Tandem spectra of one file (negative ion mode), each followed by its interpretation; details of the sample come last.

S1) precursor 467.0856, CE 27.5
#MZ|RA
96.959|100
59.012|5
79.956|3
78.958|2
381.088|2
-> Reads as inorganic or metal-containing ion.

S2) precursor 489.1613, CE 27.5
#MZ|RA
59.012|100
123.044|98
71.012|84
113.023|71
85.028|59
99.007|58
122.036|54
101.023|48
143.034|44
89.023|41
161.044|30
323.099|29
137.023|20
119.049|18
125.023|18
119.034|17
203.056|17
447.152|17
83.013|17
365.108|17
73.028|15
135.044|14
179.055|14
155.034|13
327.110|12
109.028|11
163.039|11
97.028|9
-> Losses from the precursor: C2H2O to 447.152, C6H10O5 to 327.110. By mass alone: 122.036 C5H4N3O-.

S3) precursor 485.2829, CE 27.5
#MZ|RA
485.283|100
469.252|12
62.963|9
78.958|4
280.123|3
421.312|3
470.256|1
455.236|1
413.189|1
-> [M-H]- of C29H43O4P; best candidate, uncertain: CC(C)(C)c1cc2c(c(C(C)(C)C)c1)OP(=O)(O)Oc1c(cc(C(C)(C)C)cc1C(C)(C)C)C2. Likely class: Organic phosphoric acids and derivatives.
Ranked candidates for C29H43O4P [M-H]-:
- 0.64 CC(C)(C)c1cc2c(c(C(C)(C)C)c1)OP(=O)(O)Oc1c(cc(C(C)(C)C)cc1C(C)(C)C)C2
- 0.36 not listed
Fragment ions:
- m/z 485.283 C29H42O4P- precursor
- m/z 469.252 C28H38O4P-
- m/z 455.236 C27H36O4P-
- m/z 413.189 C24H30O4P-
- m/z 280.123 C15H21O3P-•

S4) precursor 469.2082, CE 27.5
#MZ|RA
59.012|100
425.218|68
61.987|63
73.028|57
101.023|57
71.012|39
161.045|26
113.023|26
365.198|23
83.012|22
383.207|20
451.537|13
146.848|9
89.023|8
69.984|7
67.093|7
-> Tentative composition C23H33O10-.

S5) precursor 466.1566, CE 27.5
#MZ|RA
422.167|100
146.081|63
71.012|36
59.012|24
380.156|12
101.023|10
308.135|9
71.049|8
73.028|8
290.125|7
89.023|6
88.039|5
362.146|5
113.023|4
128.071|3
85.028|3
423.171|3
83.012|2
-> Losses from the precursor: CO2 to 422.167, C3H2O3 to 380.156.

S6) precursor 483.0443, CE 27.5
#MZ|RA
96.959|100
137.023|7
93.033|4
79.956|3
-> Reads as inorganic or metal-containing ion.

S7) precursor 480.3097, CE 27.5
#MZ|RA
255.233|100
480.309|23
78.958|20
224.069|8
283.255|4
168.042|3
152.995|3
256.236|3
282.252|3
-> Likely formula C23H48NO7P ([M-H]-, ion C23H47NO7P-). Likely class: Glycerophospholipids.
Ranked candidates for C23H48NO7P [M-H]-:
- 0.30 CCCCCCCCCCCCCCCC(=O)OCC(O)COP(=O)(O)OCCN(C)C
- 0.70 not listed
Fragment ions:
- m/z 480.309 C23H47NO7P- precursor
- m/z 255.233 C16H31O2-
- m/z 224.069 C7H15NO5P-

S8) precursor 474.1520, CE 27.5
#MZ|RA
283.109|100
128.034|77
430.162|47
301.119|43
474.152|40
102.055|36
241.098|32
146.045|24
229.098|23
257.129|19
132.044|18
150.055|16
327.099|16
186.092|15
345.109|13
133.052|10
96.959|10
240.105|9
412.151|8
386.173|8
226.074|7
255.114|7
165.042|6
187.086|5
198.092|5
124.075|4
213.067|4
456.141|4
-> Losses from the precursor: C5H7NO3 to 345.109. By mass alone: 165.042 C6H5N4O2-, 133.052 C6H5N4-.

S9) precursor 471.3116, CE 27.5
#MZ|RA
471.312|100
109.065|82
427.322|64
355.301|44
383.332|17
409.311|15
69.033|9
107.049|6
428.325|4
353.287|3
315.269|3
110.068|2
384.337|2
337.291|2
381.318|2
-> Likely formula C29H44O5 ([M-H]-, ion C29H43O5-).
Fragment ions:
- m/z 471.312 C29H43O5- precursor
- m/z 427.322 C28H43O3-
- m/z 409.311 C28H41O2-
- m/z 383.332 C27H43O-
- m/z 355.301 C25H39O-
- m/z 353.287 C25H37O-

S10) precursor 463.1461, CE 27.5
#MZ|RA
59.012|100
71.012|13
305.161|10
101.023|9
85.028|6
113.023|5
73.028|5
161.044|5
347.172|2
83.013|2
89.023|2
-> Likely formula C19H28O13 ([M-H]-, ion C19H27O13-).

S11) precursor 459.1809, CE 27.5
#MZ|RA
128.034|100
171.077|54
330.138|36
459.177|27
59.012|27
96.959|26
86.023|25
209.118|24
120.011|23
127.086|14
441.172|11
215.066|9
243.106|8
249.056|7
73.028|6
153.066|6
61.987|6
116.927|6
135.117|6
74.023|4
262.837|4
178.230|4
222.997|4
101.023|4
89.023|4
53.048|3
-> Losses from the precursor: H2O to 441.172, C5H7NO3 to 330.138.

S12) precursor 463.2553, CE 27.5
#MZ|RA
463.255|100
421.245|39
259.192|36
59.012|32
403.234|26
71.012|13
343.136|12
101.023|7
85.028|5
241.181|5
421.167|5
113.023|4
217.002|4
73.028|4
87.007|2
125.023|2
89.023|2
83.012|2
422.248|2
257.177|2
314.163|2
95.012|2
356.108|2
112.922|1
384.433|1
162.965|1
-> Losses from the precursor: C2H2O to 421.245, C2H4O2 to 403.234.

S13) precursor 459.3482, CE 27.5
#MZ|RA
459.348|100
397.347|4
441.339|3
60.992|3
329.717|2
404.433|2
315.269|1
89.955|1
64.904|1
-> The ion is C29H47O4-.

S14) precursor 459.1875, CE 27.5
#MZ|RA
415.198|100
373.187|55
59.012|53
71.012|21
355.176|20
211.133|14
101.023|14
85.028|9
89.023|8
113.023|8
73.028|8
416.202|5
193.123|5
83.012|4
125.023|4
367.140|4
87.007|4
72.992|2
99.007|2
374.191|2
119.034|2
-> Losses from the precursor: CO2 to 415.198, C3H2O3 to 373.187.

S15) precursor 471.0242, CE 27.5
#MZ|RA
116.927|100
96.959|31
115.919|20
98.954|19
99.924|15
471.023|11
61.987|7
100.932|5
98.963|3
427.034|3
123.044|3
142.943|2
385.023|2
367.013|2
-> Reads as inorganic or metal-containing ion.

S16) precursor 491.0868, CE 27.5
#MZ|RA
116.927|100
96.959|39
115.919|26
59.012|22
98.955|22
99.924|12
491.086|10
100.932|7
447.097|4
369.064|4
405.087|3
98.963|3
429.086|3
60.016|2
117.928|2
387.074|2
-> Reads as inorganic or metal-containing ion.

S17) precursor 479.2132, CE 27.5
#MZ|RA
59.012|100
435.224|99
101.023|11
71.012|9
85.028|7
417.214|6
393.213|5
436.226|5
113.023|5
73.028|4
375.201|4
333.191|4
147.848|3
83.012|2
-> Tentative composition C21H35O12-.

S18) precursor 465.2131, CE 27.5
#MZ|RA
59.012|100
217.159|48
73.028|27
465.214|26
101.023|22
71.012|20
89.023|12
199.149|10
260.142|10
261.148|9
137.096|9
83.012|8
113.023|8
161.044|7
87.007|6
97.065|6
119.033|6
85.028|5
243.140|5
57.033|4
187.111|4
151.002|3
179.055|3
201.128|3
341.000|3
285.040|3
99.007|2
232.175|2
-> Likely formula C24H34O9 ([M-H]-, ion C24H33O9-).

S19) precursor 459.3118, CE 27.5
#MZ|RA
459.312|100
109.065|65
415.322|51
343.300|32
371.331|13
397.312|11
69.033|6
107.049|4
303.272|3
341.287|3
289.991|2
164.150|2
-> Likely formula C28H44O5 ([M-H]-, ion C28H43O5-).
Fragment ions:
- m/z 459.312 C28H43O5- precursor
- m/z 415.322 C27H43O3-
- m/z 397.312 C27H41O2-
- m/z 343.300 C24H39O-

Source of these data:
Organism listed for the study: Physcomitrium patens
MS platform: Q Exactive
Data set: Reference metabolome of Physcomitrium patens, several tissues, redundant spectra removed
